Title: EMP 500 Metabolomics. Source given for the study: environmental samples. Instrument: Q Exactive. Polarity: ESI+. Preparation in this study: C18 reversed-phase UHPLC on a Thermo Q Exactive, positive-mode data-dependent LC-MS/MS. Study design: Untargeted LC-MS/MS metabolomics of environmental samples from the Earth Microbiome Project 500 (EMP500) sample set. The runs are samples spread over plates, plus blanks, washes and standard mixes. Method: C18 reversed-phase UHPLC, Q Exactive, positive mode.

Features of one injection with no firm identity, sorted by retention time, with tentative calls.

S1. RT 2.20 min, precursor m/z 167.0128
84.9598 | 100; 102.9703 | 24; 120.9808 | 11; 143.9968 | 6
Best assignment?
Reads as calcium adduct ion (CaC5H7N2O2+). (p = 0.89)

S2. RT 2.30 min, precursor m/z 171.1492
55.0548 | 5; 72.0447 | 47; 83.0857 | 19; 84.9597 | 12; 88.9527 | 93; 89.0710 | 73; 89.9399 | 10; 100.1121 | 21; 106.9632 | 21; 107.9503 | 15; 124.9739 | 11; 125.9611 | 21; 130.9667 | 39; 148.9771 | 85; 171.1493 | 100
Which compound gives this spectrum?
Ion C9H19N2O+, likely [M+H]+ of C9H18N2O; structure open. Some main peaks are unassigned, so the spectrum may be mixed.

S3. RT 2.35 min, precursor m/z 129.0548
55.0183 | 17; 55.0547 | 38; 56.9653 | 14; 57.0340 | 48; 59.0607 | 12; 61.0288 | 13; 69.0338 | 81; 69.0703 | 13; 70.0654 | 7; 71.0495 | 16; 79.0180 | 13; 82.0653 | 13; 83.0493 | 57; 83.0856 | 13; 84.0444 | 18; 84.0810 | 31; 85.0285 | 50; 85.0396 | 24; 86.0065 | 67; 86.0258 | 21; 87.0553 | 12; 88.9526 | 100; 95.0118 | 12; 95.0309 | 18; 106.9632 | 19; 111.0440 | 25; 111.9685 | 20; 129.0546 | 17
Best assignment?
Losses from the precursor: H2O to 111.0440, CH2O2 to 83.0493, C2H4O2 to 69.0338, C2H2O3 to 55.0547. Small ions: 87.0553 C3H7N2O+, 85.0396 C3H5N2O+, 85.0285 C4H5O2+, 84.0444 C4H6NO+, 71.0495 C4H7O+, 69.0703 C5H9+, 69.0338 C4H5O+, 61.0288 C2H5O2+, 59.0607 C2H7N2+, 57.0340 C3H5O+, 55.0547 C4H7+, 55.0183 C3H3O+. Possible markers: 84.0444 (glutamate or glutamine fragment). Formula: undetermined. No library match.

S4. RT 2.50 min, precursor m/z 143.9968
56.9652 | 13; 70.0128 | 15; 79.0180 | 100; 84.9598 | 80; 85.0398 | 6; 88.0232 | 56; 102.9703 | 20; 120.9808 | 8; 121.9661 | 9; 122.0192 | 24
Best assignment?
Small ions: 79.0180 C5H3O+. Formula: undetermined. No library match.

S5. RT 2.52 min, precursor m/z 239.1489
73.0288 | 11 = C3H5O2+; 89.0597 | 100 = C4H9O2+ (*CCOCCO); 133.0860 | 48 = C6H13O3+ (*CCOCCOCCO); 137.0600 | 21 = C8H9O2+; 195.1227 | 11 = C8H19O5+; 221.1179 | 4
Identity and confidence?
[M+H]+ of C10H22O6, probably pentaethylene glycol, OCCOCCOCCOCCOCCO. Likely class: Organooxygen compounds. (p = 0.87).
Chance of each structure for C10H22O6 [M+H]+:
  pentaethylene glycol, OCCOCCOCCOCCOCCO (0.87)
  none of these (0.13)

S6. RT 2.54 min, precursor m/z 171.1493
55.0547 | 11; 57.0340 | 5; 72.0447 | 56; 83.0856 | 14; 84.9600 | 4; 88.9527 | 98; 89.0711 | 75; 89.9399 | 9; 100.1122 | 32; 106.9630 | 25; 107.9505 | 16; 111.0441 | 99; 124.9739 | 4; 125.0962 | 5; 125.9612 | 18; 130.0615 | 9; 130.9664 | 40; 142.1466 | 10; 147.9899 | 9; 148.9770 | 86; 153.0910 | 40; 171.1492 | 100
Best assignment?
Ion C9H19N2O+, likely [M+H]+ of C9H18N2O; structure open. Some main peaks are unassigned, so the spectrum may be mixed.

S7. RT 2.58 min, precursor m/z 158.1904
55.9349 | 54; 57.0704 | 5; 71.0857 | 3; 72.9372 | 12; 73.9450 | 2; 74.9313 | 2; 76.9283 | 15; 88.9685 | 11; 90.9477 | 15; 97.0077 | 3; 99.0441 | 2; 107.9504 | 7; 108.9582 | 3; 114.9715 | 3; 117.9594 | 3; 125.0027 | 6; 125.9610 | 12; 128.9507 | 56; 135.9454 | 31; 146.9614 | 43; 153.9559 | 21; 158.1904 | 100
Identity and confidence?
Tentative composition C10H24N+. This spectrum alone may not be enough to confirm it. Some main peaks are unassigned, so the spectrum may be mixed.

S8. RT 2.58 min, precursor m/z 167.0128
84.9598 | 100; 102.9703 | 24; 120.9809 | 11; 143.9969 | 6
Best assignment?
Reads as calcium adduct ion (CaC5H7N2O2+). (p = 0.89)

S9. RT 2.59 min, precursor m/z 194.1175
58.0656 | 16 = C3H8N+; 89.0597 | 5; 135.0441 | 51 = C8H7O2+; 136.0476 | 2; 194.1176 | 100 = C11H16NO2+ precursor
What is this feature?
Ion C11H16NO2+, likely [M]+ of C11H16NO2; structure open. (p = 0.88).
Chance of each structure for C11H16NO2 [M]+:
  (4-carboxyphenyl)methyl-trimethylazanium, C[N+](C)(C)Cc1ccc(C(=O)O)cc1 (0.57)
  (3-carboxyphenyl)methyl-trimethylazanium, C[N+](C)(C)Cc1cccc(C(=O)O)c1 (0.06)
  none of these (0.37)

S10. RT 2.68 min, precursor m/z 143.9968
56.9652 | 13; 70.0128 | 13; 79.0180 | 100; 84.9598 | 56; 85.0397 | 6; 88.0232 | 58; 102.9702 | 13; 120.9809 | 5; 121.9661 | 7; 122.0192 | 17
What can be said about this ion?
Small ions: 79.0180 C5H3O+. Formula: undetermined. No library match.

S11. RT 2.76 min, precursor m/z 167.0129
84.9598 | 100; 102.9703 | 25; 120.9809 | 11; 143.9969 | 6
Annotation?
Likely inorganic or metal-containing ion. (p = 0.80)

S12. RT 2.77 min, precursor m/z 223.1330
71.0495 | 7 = C4H7O+; 73.0287 | 7 = C3H5O2+; 93.0699 | 8 = C7H9+; 113.9636 | 5; 137.0962 | 5 = C9H13O+; 141.9589 | 6; 155.9749 | 8; 159.1166 | 5 = C12H15+; 159.9692 | 6; 163.1118 | 100 = C11H15O+; 164.1156 | 6; 177.1274 | 20 = C12H17O+; 200.9728 | 6; 205.1223 | 9 = C13H17O2+; 223.1331 | 39 = C13H19O3+ precursor
What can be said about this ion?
Ion C13H19O3+, likely [M+H]+ of C13H18O3; structure open. (p = 0.74).
Chance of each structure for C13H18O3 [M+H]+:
  CC(=O)OC1CCCC2=CC(=O)CCC21C (0.06)
  CC12CCCC1=C(CCC(=O)O)C(=O)CC2 (0.04)
  none of these (0.90)

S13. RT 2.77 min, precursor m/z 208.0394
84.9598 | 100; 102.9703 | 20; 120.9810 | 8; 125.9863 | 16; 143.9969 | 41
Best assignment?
Reads as calcium adduct ion (CaC7H10N3O2+). (p = 0.80)

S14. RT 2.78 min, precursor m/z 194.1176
58.0656 | 19 = C3H8N+; 89.0598 | 5; 107.0491 | 2 = C7H7O+; 135.0441 | 54 = C8H7O2+; 194.1177 | 100 = C11H16NO2+ precursor
Annotation?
Tentatively (4-carboxyphenyl)methyl-trimethylazanium, C[N+](C)(C)Cc1ccc(C(=O)O)cc1 or a related isomer (C11H16NO2, [M]+). (p = 0.52).
Chance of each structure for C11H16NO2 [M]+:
  (4-carboxyphenyl)methyl-trimethylazanium, C[N+](C)(C)Cc1ccc(C(=O)O)cc1 (0.30)
  (3-carboxyphenyl)methyl-trimethylazanium, C[N+](C)(C)Cc1cccc(C(=O)O)c1 (0.06)
  none of these (0.64)

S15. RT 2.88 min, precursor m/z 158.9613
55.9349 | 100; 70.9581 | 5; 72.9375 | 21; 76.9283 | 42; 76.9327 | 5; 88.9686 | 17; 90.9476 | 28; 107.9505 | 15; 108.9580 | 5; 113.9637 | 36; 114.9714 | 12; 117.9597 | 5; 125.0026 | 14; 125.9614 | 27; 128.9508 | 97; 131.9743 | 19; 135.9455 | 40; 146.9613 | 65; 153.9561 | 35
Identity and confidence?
Likely inorganic or metal-containing ion. (p = 0.80)

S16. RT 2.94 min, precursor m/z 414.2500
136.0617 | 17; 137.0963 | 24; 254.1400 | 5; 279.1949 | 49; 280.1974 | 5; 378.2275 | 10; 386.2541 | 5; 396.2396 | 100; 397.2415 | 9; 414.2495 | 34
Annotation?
Losses from the precursor: H2O to 396.2396, 2 H2O to 378.2275. Formula candidates: C21H36NO7+ (score 0.63, explains 77%). The first would be C21H35NO7 as [M+H]+. If C21H36NO7+: main product ions: 396.2396 C21H34NO6+, 386.2541 C20H36NO6+, 378.2275 C21H32NO5+, 279.1949 C17H27O3+, 254.1400 C13H20NO4+, 137.0963 C9H13O+. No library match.

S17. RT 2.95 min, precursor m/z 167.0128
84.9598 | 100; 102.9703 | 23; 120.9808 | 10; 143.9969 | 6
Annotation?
Reads as calcium adduct ion (CaC5H7N2O2+). (p = 0.89)

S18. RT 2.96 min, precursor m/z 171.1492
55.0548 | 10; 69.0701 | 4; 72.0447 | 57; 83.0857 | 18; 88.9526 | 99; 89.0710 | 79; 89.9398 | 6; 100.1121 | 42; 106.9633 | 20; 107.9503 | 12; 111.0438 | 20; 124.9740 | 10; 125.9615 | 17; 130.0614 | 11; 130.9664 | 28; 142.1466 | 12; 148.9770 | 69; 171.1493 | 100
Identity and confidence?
Ion C9H19N2O+, likely [M+H]+ of C9H18N2O; structure open.

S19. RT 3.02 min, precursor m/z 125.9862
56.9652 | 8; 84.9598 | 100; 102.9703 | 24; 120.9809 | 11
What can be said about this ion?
Reads as calcium adduct ion (CaC3H4NO2+). (p = 0.65)
